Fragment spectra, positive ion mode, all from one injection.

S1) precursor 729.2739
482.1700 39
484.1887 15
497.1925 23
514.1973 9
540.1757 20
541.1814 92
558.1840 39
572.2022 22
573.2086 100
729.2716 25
C36H42N4NaO11+; most likely C36H42N4O11 as [M+Na]+. No structure assigned. This ion alone may not settle the call. Observed at 5.3 min.

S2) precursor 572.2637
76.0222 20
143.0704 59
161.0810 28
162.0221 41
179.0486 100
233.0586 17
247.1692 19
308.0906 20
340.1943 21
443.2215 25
Neutral losses: C5H7NO3 to 443.2215. Assigned ions: 443.2215 C21H35N2O6S+, 162.0221 C5H8NO3S+, 161.0810 C7H13O4+, 143.0704 C7H11O3+. C26H42N3O9S+; most likely C26H41N3O9S as [M+H]+. No structure assigned. Observed at 5.4 min.
Possible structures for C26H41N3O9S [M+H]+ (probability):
CCCC=CC=CC(CC(=O)CCCCCC(=O)O)SCC(NC(=O)CCC(N)C(=O)O)C(=O)NCC(=O)O (in silico), p=0.14
not listed, p=0.86

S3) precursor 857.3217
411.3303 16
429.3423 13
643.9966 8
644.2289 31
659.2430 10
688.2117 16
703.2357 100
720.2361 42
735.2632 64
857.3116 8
Tentative composition C42H50N4NaO14+. This ion alone may not settle the call. Observed at 5.4 min.

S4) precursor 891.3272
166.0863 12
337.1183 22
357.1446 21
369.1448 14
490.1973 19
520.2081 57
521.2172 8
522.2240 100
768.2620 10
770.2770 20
[M+H]+ of C44H50N4O16; probably Ep-PxB-4, C=CC1=C(C)C(=Cc2[nH]c(C3c4[nH]c(Cc5[nH]c(C=O)c(C)c5CCOC5OC(COC(=O)CC(=O)O)C(O)C(O)C5O)c(C)c4C(=O)C3C(=O)OC)c(CCC(=O)O)c2C)NC1=O or a near isomer. A better scan would help confirm this. Observed at 5.4 min.
Possible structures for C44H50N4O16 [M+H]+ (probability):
Ep-PxB-4, C=CC1=C(C)C(=Cc2[nH]c(C3c4[nH]c(Cc5[nH]c(C=O)c(C)c5CCOC5OC(COC(=O)CC(=O)O)C(O)C(O)C5O)c(C)c4C(=O)C3C(=O)OC)c(CCC(=O)O)c2C)NC1=O, p=0.73
not listed, p=0.27

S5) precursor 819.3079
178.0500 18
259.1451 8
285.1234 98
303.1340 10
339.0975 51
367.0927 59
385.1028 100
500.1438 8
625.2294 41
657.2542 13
Neutral losses: C6H10O5 to 657.2542. Tentative composition C41H47N4O14+. This ion alone may not settle the call. Observed at 5.4 min.

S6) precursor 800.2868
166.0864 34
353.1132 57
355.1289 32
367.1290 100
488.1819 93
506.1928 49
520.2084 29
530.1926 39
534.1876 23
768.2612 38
Neutral losses: CH4O to 768.2612. No formula scored well. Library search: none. Observed at 5.5 min.

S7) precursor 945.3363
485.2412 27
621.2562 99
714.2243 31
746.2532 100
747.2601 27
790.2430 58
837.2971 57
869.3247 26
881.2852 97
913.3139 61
Neutral losses: CH4O to 913.3139. Tentative composition C44H58NaO21+. This ion alone may not settle the call. Observed at 5.5 min.

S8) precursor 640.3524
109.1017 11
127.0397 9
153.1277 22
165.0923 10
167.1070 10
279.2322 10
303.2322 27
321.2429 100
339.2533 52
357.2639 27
Fragments with one fitting formula: 167.1070 C10H15O2+, 153.1277 C10H17O+, 109.1017 C8H13+. No formula scored well. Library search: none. Observed at 5.5 min.

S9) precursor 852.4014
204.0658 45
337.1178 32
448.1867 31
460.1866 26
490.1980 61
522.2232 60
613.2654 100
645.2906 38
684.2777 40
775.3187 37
No formula scored well. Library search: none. Observed at 5.5 min.

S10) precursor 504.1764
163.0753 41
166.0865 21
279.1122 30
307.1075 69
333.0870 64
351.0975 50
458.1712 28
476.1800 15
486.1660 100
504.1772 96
Neutral losses: H2O to 486.1660, CH2O2 to 458.1712. Fragments: 486.1660 C27H24N3O6+, 307.1075 C18H15N2O3+. C27H26N3O7+; most likely C27H25N3O7 as [M+H]+. No structure assigned. Observed at 5.6 min.
Possible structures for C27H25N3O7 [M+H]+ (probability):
COC(=O)c1ccc(N=c2oc3c(C)ncc(CO)c3cc2C(=O)Nc2ccc(OC)cc2OC)cc1, p=0.38
COc1cc(NCc2cn(-c3ccc(C(=O)O)cc3)nc2-c2ccc(C(=O)O)cc2)cc(OC)c1OC, p=0.03
not listed, p=0.59

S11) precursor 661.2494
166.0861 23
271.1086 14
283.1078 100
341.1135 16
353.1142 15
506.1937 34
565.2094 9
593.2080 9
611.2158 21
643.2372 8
No formula scored well. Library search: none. Observed at 5.6 min.

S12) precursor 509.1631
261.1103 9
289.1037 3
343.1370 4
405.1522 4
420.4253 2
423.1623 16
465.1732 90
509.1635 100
Neutral losses: CO2 to 465.1732, C3H2O3 to 423.1623. Main product ions: 465.1732 C21H30NaO10+, 423.1623 C19H28NaO9+, 343.1370 C14H24NaO8+, 261.1103 C13H18NaO4+. C22H30NaO12+; most likely C22H30O12 as [M+Na]+. No structure assigned. Observed at 5.7 min.

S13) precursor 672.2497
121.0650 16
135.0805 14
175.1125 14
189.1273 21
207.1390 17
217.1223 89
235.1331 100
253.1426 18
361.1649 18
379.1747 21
Main product ions: 235.1331 C14H19O3+, 217.1223 C14H17O2+, 189.1273 C13H17O+. C30H42NO16+; most likely C30H38O16 as [M+NH4]+. No structure assigned. Observed at 5.7 min.

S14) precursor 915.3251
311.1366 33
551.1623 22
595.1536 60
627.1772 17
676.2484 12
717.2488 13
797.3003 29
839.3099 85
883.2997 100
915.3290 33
Neutral losses: CH4O to 883.2997. C44H52N4NaO16+; most likely C44H52N4O16 as [M+Na]+. No structure assigned. This ion alone may not settle the call. Observed at 5.7 min.

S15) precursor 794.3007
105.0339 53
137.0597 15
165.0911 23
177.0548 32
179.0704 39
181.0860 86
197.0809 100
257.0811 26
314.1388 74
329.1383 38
Tentative composition C41H48NO15+. Observed at 5.7 min.

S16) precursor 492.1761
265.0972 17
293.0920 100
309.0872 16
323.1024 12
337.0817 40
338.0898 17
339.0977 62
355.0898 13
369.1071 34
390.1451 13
Peaks explained: 339.0977 C18H15N2O5+, 293.0920 C17H13N2O3+. Tentative composition C26H26N3O7+. Observed at 5.8 min.

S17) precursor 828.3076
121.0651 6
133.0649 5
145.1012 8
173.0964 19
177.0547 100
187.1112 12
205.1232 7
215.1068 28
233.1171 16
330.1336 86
Fragments with one fitting formula: 145.1012 C11H13+, 121.0651 C8H9O+. No formula scored well. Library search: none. Observed at 5.8 min.

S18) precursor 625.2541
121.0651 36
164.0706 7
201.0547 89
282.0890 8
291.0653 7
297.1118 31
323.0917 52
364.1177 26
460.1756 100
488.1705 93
Tentatively Cannabisin D, COc1cc(C2c3cc(O)c(OC)cc3C=C(C(=O)NCCc3ccc(O)cc3)C2C(=O)NCCc2ccc(O)cc2)ccc1O or a related isomer (C36H36N2O8, [M+H]+). Observed at 5.8 min.
Possible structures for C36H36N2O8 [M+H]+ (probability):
Cannabisin D, COc1cc(C2c3cc(O)c(OC)cc3C=C(C(=O)NCCc3ccc(O)cc3)C2C(=O)NCCc2ccc(O)cc2)ccc1O, p=0.32
COc1cc(C2c3cc(O)c(OC)cc3C(=CC(=O)NCCc3ccc(O)cc3)C2C(=O)NCCc2ccc(O)cc2)ccc1O, p=0.08
Grossamide or its isomer, COc1cc(C2Oc3c(OC)cc(C=CC(=O)NCCc4ccc(O)cc4)cc3C2C(=O)NCCc2ccc(O)cc2)ccc1O, p=0.06
Heliotropamide, COc1cc(C=C2C(=O)N(CCc3ccc(O)cc3)C(c3ccc(O)c(OC)c3)C2C(=O)NCCc2ccc(O)cc2)ccc1O, p=0.03
COc1cc(C=C(C(=O)NCCc2ccc(O)cc2)C(=Cc2ccc(O)c(OC)c2)C(=O)NCCc2ccc(O)cc2)ccc1O, p=0.03
not listed, p=0.48

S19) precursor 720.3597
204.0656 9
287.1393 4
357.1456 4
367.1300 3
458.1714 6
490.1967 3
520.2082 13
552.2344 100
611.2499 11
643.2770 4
No formula scored well. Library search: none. Observed at 6.0 min.

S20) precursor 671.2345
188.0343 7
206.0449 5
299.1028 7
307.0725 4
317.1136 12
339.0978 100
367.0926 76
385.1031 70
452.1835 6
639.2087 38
Neutral losses: CH4O to 639.2087. Fragment formulas: 639.2087 C34H31N4O9+, 385.1031 C19H17N2O7+, 367.0926 C19H15N2O6+, 339.0978 C18H15N2O5+, 317.1136 C16H17N2O5+, 299.1028 C16H15N2O4+. Tentative composition C35H35N4O10+. Observed at 6.1 min.

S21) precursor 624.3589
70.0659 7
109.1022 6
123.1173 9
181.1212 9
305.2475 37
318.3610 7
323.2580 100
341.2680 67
Tentative formulas, best first: C29H54NO13+ (score 0.75, explains 72%). Under C29H54NO13+: fragments: 341.2680 C20H37O4+, 323.2580 C20H35O3+. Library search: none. Observed at 6.2 min.

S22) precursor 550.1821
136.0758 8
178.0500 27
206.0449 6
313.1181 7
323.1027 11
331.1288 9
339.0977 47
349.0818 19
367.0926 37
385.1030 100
C28H28N3O9+; most likely C28H27N3O9 as [M+H]+. No structure assigned. Observed at 6.2 min.

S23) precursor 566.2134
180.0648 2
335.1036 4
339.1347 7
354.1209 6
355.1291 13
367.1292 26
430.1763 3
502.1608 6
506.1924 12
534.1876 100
Neutral losses: CH4O to 534.1876, C2H4O2 to 506.1924. Tentative formulas, best first: C29H32N3O9+ (score 0.22, explains 91%). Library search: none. Observed at 6.2 min.

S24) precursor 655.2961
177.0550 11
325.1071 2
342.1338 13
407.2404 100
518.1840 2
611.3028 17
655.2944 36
Tentative composition C30H48NaO14+. A better scan would help confirm this. Observed at 6.3 min.

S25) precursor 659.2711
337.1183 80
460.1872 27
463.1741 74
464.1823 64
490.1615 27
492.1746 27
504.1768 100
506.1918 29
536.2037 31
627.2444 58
Neutral losses: CH4O to 627.2444. C35H39N4O9+; most likely C35H38N4O9 as [M+H]+. No structure assigned. A better scan would help confirm this. Observed at 6.5 min.
Possible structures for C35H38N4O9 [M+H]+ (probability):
COC(=O)C1C(=O)c2c([nH]c(Cc3[nH]c(C=O)c(C)c3CCO)c2C)C1c1[nH]c(C=C2NC(=O)C(C3CO3)=C2C)c(C)c1CCC(=O)O (in silico), p=0.11
not listed, p=0.89

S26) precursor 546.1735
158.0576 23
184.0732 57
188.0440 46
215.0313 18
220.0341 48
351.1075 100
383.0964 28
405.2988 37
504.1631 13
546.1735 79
Neutral losses: C2H2O to 504.1631. Tentative formulas, best first: C23H33NO12P+ (score 0.21, explains 71%). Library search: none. Observed at 6.6 min.

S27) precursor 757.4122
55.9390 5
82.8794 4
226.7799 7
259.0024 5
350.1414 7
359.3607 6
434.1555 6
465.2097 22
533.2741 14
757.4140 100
Tentative composition C40H62NaO12+. Observed at 6.8 min.

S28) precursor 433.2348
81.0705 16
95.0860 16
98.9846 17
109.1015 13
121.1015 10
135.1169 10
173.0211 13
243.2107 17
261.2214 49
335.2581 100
Neutral losses: H3PO4 to 335.2581. Main product ions: 335.2581 C21H35O3+, 261.2214 C18H29O+, 98.9846 H4O4P+. C21H38O7P+; most likely C21H37O7P as [M+H]+. No structure assigned. Observed at 7.4 min.

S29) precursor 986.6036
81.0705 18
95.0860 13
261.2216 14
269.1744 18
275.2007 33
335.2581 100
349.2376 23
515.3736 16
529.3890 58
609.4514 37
Fragments with one fitting formula: 95.0860 C7H11+, 81.0705 C6H9+. No formula scored well. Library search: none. Observed at 7.4 min.

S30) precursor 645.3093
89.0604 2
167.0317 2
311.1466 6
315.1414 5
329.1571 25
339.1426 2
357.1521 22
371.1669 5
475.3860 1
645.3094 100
Main product ions: 357.1521 C15H26NaO8+, 329.1571 C14H26NaO7+, 311.1466 C14H24NaO6+. Tentatively CCC(C)CCCC(=O)OC1C(OC2(CO)OC(COC(C)=O)C(O)C2O)OC(CO)C(O)C1OC(=O)CCCC(C)C or a related isomer (C29H50O14, [M+Na]+). Observed at 7.5 min.
Possible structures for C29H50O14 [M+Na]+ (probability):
CCC(C)CCCC(=O)OC1C(OC2(CO)OC(COC(C)=O)C(O)C2O)OC(CO)C(O)C1OC(=O)CCCC(C)C, p=0.16
not listed, p=0.84

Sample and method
Source given for the study: Viridiplantae
MS platform: Orbitrap Fusion
Study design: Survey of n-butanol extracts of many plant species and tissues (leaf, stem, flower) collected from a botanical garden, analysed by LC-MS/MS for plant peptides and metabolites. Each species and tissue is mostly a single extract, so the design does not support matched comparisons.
Setting: botanical garden, adult live plants
Title: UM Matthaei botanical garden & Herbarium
Tags: Plant peptides
Accession: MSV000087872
